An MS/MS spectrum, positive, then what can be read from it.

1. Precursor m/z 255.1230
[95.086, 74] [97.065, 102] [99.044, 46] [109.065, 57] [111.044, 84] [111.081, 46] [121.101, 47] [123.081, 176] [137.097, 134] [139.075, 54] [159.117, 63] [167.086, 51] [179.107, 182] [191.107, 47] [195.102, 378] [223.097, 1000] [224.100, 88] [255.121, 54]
Ion C13H19O5+, likely [M+H]+ of C13H18O5; structure open. Estimated probability 0.71. tR 3.5 min.
Peak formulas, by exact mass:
  95.086 = C7H11+
  97.065 = C6H9O+
  99.044 = C5H7O2+
  109.065 = C7H9O+
  111.044 = C6H7O2+
  111.081 = C7H11O+
  121.101 = C9H13+
  137.097 = C9H13O+
  139.075 = C8H11O2+
  159.117 = C12H15+ (loss of CH4O5)
  179.107 = C11H15O2+ (loss of C2H4O3)
  191.107 = C12H15O2+ (loss of CH2O2 + H2O)
  195.102 = C11H15O3+ (loss of C2H4O2)
  223.097 = C12H15O4+ (loss of CH4O)
  255.121 = C13H19O5+ (precursor)

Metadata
Organism: Homo sapiens
Mass spectrometer: Q Exactive
Preparation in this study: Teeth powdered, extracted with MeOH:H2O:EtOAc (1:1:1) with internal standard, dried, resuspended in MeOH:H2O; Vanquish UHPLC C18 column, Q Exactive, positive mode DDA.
Treatment: peroxymonosulfate bleaching
Material: tooth crown (enamel and dentin)
Method: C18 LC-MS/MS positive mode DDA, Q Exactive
Project: phase 3 300 human teeth samples
Accession: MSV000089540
